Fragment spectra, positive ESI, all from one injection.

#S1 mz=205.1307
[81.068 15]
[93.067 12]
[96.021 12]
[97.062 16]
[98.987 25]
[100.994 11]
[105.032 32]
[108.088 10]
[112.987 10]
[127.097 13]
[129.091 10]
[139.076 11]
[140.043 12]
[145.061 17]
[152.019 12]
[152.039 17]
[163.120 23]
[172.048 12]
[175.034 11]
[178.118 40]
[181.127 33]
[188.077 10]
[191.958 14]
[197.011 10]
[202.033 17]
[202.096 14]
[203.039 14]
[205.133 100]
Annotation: Precursor loses HCN to 178.118, C2H2O to 163.120. Fragments with one fitting formula: 127.097 C5H11N4+. Eluted at 3.2 min.

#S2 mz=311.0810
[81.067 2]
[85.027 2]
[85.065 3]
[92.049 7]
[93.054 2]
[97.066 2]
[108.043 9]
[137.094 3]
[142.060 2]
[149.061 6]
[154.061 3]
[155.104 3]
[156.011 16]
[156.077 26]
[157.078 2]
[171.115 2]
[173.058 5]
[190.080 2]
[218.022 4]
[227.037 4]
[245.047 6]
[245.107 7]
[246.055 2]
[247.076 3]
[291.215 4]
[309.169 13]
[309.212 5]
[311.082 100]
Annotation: Fragments with one fitting formula: 154.061 C6H8N3O2+, 92.049 C6H6N+. Eluted at 3.2 min.

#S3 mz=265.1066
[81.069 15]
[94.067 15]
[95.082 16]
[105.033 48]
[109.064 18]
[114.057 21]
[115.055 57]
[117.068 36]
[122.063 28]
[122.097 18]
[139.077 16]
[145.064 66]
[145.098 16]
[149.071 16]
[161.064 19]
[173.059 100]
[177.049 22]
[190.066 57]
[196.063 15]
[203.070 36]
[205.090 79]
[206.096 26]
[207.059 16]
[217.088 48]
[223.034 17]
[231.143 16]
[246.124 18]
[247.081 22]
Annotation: Composition C14H17O5+; not identified further. This scan alone may not settle the call. Much of the strong signal is not assigned to this ion. Eluted at 3.3 min.

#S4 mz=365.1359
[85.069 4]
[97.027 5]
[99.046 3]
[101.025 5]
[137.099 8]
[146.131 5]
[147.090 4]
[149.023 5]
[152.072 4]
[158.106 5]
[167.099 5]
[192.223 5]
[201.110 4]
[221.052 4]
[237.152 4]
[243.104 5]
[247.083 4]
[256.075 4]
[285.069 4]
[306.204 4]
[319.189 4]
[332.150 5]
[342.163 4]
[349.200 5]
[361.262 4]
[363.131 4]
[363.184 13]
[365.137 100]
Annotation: Tentative composition C20H22NaO5+. Eluted at 3.3 min.

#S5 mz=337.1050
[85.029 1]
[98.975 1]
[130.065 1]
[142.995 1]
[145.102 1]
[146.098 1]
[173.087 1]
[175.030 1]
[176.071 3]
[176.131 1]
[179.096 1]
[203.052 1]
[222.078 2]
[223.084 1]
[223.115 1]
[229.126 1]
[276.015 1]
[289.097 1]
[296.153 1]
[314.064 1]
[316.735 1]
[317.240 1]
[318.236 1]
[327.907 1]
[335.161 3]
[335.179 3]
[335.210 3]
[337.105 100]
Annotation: Tentative composition C18H18NaO5+. This ion alone may not settle the call. Eluted at 3.3 min.

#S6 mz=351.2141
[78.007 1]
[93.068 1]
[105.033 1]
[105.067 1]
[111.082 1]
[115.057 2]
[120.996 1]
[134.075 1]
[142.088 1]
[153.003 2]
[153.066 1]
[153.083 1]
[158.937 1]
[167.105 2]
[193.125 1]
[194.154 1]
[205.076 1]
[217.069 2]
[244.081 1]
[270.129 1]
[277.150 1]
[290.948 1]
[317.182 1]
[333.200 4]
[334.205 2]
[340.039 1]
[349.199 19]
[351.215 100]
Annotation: Tentative composition C18H32NaO5+. This scan alone may not settle the call. Eluted at 3.3 min.

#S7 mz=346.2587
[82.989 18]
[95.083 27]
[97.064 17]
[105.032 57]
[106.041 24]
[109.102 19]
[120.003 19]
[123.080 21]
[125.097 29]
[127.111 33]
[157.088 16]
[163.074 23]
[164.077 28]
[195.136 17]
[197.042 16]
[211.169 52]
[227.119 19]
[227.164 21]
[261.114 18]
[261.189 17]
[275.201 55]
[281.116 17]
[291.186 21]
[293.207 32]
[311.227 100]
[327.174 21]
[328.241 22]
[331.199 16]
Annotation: Tentative composition C18H36NO5+. Much of the strong signal is not assigned to this ion. Eluted at 3.4 min.

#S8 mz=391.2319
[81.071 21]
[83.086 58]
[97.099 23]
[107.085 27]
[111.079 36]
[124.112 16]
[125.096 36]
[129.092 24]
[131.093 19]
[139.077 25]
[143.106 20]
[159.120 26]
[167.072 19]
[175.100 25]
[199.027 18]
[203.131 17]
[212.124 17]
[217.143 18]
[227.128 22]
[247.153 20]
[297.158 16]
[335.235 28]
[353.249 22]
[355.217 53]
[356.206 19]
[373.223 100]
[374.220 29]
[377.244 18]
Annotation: Tentative composition C19H35O8+. This scan alone may not settle the call. Much of the strong signal is not assigned to this ion. Eluted at 3.4 min.

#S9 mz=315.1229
[81.034 1]
[85.027 2]
[95.050 2]
[99.077 2]
[105.033 21] "C7H5O+ benzoyl"
[107.085 2]
[111.045 1]
[123.082 2]
[125.060 2]
[135.080 1]
[149.060 100] "C9H9O2+ (C9H10O3 lost)"
[150.064 11]
[151.066 2]
[151.115 1]
[182.091 1]
[189.144 1]
[209.116 7]
[210.120 1]
[211.082 1]
[218.124 1]
[225.109 1]
[245.114 1]
[247.086 3]
[255.161 2]
[273.038 2]
[277.184 2]
[281.170 1]
[295.197 1]
Annotation: [M+H]+ of C18H18O5, probably Diethylene glycol dibenzoate, O=C(OCCOCCOC(=O)c1ccccc1)c1ccccc1. Confidence 0.82. Eluted at 3.4 min.
Structure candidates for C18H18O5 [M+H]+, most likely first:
- Diethylene glycol dibenzoate, O=C(OCCOCCOC(=O)c1ccccc1)c1ccccc1, p=82%
- none of these, p=18%

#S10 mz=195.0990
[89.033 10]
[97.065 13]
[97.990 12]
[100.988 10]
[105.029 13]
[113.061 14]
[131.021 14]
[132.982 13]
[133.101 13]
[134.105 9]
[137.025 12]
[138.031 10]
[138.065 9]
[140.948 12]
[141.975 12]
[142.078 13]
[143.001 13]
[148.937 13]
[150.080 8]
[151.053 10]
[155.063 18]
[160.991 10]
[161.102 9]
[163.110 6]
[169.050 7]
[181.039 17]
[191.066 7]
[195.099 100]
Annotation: Composition C9H16NaO3+; not identified further. This ion alone may not settle the call. Eluted at 3.4 min.

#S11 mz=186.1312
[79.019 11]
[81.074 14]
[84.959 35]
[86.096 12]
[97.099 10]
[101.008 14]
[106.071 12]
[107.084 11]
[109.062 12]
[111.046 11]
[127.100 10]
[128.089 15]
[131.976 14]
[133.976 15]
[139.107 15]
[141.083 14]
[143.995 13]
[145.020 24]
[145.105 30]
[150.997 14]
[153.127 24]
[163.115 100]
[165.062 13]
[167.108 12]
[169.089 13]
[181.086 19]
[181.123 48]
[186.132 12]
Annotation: Fragments with one fitting formula: 86.096 C5H12N+. Eluted at 3.4 min.

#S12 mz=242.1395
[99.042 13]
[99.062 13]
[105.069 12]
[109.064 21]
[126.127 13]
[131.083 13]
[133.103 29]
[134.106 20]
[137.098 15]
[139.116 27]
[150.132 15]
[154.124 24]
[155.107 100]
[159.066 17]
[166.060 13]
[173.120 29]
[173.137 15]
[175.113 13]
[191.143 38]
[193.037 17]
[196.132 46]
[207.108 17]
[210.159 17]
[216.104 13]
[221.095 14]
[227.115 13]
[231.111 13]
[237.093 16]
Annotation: Composition C12H20NO4+; not identified further. This scan alone may not settle the call. Much of the strong signal is not assigned to this ion. Eluted at 3.4 min.

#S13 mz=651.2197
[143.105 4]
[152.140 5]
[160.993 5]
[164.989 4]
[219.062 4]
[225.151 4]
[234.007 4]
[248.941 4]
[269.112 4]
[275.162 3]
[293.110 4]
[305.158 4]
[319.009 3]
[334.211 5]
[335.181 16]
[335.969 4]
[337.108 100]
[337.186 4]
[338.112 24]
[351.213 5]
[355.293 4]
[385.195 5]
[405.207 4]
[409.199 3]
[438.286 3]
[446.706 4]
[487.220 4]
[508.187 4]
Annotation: Composition C36H36NaO10+; not identified further. This ion alone may not settle the call. Eluted at 3.4 min.

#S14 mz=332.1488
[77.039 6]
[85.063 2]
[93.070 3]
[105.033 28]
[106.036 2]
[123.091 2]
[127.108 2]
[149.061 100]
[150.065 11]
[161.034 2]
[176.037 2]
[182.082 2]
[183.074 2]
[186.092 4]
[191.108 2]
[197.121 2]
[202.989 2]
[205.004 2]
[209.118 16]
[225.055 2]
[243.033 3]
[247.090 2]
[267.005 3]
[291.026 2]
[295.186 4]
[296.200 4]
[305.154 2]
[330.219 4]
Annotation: Tentative composition C18H22NO5+. This scan alone may not settle the call. Eluted at 3.4 min.

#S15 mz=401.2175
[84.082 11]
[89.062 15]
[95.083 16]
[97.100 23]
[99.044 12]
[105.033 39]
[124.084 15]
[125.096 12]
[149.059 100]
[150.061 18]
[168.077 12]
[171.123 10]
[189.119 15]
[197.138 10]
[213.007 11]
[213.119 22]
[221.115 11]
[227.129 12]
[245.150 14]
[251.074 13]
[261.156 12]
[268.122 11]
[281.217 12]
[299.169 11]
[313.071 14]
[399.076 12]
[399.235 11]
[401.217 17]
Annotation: Fragments with one fitting formula: 99.044 C5H7O2+. Eluted at 3.5 min.

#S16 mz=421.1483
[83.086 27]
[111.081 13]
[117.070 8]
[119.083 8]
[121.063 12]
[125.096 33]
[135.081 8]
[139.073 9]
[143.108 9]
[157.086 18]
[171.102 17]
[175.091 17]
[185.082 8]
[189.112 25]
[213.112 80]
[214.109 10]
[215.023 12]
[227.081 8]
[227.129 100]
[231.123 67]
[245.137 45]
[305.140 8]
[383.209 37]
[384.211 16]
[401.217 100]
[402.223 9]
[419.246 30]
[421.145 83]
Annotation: Tentative composition C19H26NaO9+. This scan alone may not settle the call. Eluted at 3.5 min.

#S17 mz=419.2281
[79.057 8]
[83.086 51] "C6H11+"
[97.101 24] "C7H13+"
[99.042 9]
[111.081 14] "C7H11O+"
[125.096 22] "C8H13O+"
[139.073 7]
[147.084 8]
[151.072 9]
[157.085 43] "C8H13O3+"
[171.103 10]
[178.999 10]
[180.080 8]
[181.091 9]
[189.111 13] "C9H17O4+"
[213.112 67] "C11H17O4+"
[217.143 18] "C11H21O4+"
[223.097 12]
[227.127 100] "C12H19O4+ (C8H16O5 lost)"
[231.124 52]
[245.140 44]
[261.103 15]
[314.019 8]
[383.198 30]
[384.217 8]
[387.237 8]
[401.217 86]
[402.224 14] "C20H34O8+•"
Annotation: Tentative composition C20H35O9+. Eluted at 3.5 min.

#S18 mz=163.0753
[77.036 5]
[84.959 2]
[91.055 3]
[94.034 3]
[95.049 2]
[105.033 100] "C7H5O+ (C3H6O lost)"
[106.037 2]
[107.055 3]
[115.053 7]
[117.020 4]
[117.072 3]
[121.964 2]
[127.094 2]
[131.072 2]
[134.944 2]
[137.054 5]
[138.123 1]
[142.995 2]
[145.104 5]
[146.103 4]
[149.063 9]
[149.095 2]
[151.066 3]
[163.075 66] "precursor"
Annotation: Ion C10H11O2+, likely [M+H]+ of C10H10O2; structure open. This scan alone may not settle the call. Confidence 0.86. Eluted at 3.5 min.
Structure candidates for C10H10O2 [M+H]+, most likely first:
- Benzoylacetone, CC(=O)CC(=O)c1ccccc1, p=30%
- Allyl benzoate, C=CCOC(=O)c1ccccc1, p=11%
- 1-(7-methoxycyclohepta-1,3,4,6-tetraen-1-yl)ethanone, COC1=CC=C=CC=C1C(C)=O, p=9%
- none of these, p=50%

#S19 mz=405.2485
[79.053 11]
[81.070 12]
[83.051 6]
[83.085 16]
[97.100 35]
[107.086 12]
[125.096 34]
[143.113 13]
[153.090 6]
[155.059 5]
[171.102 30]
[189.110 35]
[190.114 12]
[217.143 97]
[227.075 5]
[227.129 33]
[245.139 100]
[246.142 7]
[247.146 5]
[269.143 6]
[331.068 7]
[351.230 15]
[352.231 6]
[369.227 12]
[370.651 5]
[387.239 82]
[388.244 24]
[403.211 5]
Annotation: Composition C20H37O8+; not identified further. This scan alone may not settle the call. Eluted at 3.5 min.

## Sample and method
Organism or sample type: Homo sapiens
MS platform: maXis
Preparation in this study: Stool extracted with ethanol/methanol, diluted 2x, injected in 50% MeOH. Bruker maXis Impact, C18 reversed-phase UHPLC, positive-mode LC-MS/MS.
Material: stool
Clinical group: born by C-section
Extract: 90% EtOH
Treatment: antibiotic use within <6 months
Study: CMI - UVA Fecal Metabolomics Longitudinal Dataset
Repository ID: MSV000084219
